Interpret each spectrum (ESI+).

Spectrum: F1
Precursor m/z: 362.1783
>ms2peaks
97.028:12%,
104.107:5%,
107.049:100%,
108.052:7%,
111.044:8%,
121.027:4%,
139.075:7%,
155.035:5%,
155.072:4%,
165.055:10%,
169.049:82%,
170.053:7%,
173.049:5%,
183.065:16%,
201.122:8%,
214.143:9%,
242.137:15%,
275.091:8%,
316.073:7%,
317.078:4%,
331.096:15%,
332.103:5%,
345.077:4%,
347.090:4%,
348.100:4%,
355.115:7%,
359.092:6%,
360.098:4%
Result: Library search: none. No confident formula. Fragments with one fitting formula: 111.044 C6H7O2+, 107.049 C7H7O+, 104.107 C5H14NO+, 97.028 C5H5O2+. tR 3.7 min.

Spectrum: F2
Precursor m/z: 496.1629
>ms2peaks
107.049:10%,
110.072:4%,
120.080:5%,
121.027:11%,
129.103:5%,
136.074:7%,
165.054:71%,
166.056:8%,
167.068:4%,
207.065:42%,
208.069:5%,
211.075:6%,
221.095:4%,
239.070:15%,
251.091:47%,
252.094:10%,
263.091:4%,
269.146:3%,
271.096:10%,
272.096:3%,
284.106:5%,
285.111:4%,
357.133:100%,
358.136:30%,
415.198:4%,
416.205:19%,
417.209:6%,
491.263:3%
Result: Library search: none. No confident formula. Losses from the precursor: SO3 to 416.205. Fragments with one fitting formula: 120.080 C8H10N+, 107.049 C7H7O+. tR 3.8 min.

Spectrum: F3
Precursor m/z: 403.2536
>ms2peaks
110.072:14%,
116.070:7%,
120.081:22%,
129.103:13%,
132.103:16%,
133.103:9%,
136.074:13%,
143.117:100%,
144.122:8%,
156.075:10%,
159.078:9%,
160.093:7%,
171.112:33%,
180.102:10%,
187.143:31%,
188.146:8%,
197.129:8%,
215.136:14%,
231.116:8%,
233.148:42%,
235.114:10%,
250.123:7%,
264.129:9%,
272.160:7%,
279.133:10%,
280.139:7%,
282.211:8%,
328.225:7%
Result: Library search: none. No confident formula. Fragments with one fitting formula: 156.075 C6H10N3O2+, 120.081 C8H10N+, 116.070 C5H10NO2+. tR 3.7 min.

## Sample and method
Organisms in the study include: Homo sapiens, Rattus norvegicus
Instrument: maXis
Preparation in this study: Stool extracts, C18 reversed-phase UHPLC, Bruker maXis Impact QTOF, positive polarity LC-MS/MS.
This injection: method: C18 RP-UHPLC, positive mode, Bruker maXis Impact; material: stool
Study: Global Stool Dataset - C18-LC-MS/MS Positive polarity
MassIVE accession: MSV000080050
